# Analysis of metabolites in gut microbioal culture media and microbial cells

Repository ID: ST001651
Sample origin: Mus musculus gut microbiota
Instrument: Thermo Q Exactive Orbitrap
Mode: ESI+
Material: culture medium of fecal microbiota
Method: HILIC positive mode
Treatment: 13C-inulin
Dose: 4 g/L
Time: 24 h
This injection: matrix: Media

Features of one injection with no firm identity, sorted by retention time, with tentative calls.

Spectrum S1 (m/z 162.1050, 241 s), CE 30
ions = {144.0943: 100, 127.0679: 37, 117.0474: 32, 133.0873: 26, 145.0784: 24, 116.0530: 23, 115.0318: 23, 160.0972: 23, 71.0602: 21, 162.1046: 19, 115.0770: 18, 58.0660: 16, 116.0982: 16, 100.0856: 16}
Neutral losses: H2O to 144.0943, H2O + NH3 to 127.0679, C2H7N to 117.0474. Low-mass fragments fit 71.0602 C3H7N2+. The spectrum may be mixed.

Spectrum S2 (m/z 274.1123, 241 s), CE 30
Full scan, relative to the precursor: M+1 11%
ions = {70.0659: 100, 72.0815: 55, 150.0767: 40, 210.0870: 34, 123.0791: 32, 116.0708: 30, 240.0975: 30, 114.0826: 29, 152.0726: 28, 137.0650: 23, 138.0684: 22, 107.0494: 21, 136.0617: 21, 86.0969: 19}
Low-mass fragments fit 136.0617 C5H6N5+, 116.0708 C5H10NO2+, 107.0494 C7H7O+, 72.0815 C4H10N+, 70.0659 C4H8N+. Often a marker: 136.0617 (protonated adenine), 70.0659 (proline immonium); isomers are possible.

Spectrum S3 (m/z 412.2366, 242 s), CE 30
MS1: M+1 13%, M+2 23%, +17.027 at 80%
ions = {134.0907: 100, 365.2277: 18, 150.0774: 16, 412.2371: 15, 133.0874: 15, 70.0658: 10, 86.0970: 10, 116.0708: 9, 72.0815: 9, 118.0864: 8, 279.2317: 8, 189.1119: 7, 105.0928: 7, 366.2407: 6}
Low-mass fragments fit 150.0774 C6H8N5+, 116.0708 C5H10NO2+, 86.0970 C5H12N+, 72.0815 C4H10N+, 70.0658 C4H8N+.

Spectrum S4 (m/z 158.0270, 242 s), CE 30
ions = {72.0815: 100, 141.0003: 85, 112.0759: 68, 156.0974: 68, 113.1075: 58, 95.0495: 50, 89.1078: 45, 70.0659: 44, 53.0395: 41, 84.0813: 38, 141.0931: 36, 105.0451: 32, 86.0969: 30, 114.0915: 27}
Composition C6H8NO2S+; not identified further. Much of the strong signal is not assigned to this ion. The spectrum may be mixed.

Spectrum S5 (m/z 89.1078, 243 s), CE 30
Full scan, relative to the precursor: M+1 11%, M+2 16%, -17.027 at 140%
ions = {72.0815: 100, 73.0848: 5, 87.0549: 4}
Likely formula C4H12N2 ([M+H]+, ion C4H13N2+). Estimated probability 0.81.
Candidates for C4H12N2 [M+H]+, with the chance of each: 0.11 Putrescine, NCCCCN; 0.05 1,1-Dimethylethylenediamine, CN(C)CCN; 0.03 N-Ethylethylenediamine, CCNCCN; 0.81 other

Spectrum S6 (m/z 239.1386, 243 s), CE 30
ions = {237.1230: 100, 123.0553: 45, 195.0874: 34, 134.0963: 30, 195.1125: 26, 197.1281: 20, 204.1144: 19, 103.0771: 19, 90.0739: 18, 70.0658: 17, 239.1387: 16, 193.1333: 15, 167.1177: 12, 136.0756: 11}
Best ion formula, uncertain: C12H19N2O3+. The call may need more than this one scan. The spectrum may be mixed.

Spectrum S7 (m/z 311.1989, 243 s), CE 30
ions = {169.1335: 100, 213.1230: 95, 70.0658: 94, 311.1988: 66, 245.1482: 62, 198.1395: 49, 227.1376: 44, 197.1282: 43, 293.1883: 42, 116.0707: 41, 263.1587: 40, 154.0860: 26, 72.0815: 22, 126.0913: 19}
Neutral losses: H2O to 293.1883. Low-mass fragments fit 72.0815 C4H10N+, 70.0658 C4H8N+. Often a marker: 70.0658 (proline immonium); isomers are possible.

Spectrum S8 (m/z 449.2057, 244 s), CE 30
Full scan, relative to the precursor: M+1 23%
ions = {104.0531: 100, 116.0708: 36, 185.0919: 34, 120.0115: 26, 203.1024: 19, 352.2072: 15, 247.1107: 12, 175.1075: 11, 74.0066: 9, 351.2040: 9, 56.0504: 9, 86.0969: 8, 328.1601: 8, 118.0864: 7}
[M+H]+ of C18H32N4O7S; a weak lead is CSCCC(NC(=O)C(NC(=O)C(N)C(C)O)C(C)O)C(=O)N1CCCC1C(=O)O or something close to it. Likely class: Carboxylic acids and derivatives. Estimated probability 0.51.
Candidates for C18H32N4O7S [M+H]+, with the chance of each: 0.51 CSCCC(NC(=O)C(NC(=O)C(N)C(C)O)C(C)O)C(=O)N1CCCC1C(=O)O; 0.49 other

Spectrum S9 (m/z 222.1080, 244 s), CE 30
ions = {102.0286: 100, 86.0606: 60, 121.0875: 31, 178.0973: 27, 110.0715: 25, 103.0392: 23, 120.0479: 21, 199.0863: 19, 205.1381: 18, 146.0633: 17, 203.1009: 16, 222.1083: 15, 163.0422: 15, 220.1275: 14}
Low-mass fragments fit 110.0715 C5H8N3+, 103.0392 C4H7O3+, 86.0606 C4H8NO+. Often a marker: 110.0715 (histidine immonium); isomers are possible. The spectrum may be mixed.

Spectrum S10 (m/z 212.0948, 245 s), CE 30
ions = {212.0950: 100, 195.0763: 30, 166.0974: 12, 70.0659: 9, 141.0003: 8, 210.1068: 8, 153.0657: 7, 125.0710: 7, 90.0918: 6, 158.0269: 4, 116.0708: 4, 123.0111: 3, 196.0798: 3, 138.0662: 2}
Best ion formula, uncertain: C7H18NO4S+. The call may need more than this one scan. The spectrum may be mixed.

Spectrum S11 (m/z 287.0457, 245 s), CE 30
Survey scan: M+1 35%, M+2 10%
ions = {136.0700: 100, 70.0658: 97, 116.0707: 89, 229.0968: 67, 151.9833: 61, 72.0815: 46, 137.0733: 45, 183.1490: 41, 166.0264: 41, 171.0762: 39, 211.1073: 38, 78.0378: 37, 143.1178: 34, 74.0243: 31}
Low-mass fragments fit 171.0762 C7H11N2O3+, 116.0707 C5H10NO2+, 74.0243 C2H4NO2+, 72.0815 C4H10N+, 70.0658 C4H8N+. Often a marker: 70.0658 (proline immonium); isomers are possible.

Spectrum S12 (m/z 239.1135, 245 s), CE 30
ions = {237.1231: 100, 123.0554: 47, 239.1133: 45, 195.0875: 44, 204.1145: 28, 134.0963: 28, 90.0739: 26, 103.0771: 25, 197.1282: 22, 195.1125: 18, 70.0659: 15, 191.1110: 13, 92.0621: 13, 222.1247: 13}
Best ion formula, uncertain: C10H15N4O3+. The call may need more than this one scan. The spectrum may be mixed.

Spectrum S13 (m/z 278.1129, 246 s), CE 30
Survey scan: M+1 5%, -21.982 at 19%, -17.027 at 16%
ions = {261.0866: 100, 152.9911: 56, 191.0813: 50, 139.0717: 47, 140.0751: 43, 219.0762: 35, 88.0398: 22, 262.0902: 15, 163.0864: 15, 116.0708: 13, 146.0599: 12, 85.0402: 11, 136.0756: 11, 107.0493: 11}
Likely formula C13H15N3O4 ([M+H]+, ion C13H16N3O4+). Likely class: Carboxylic acids and derivatives. A better scan would help confirm this. Estimated probability 0.89.
Candidates for C13H15N3O4 [M+H]+, with the chance of each: 0.15 NC(=O)CC1NC(=O)C(Cc2ccc(O)cc2)NC1=O (in silico); 0.85 other

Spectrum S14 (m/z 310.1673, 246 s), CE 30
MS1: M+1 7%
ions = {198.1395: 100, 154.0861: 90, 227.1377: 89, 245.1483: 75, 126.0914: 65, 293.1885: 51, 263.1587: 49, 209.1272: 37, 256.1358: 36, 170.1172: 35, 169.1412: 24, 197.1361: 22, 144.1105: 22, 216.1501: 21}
Neutral losses: 3 H2O to 256.1358. Low-mass fragments fit 126.0914 C7H12NO+.

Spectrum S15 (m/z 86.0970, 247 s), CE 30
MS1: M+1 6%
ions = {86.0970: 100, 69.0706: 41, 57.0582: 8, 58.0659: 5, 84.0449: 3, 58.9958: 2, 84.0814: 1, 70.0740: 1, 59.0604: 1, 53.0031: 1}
Neutral losses: NH3 to 69.0706, C2H4 to 58.0659. Low-mass fragments fit 69.0706 C5H9+.
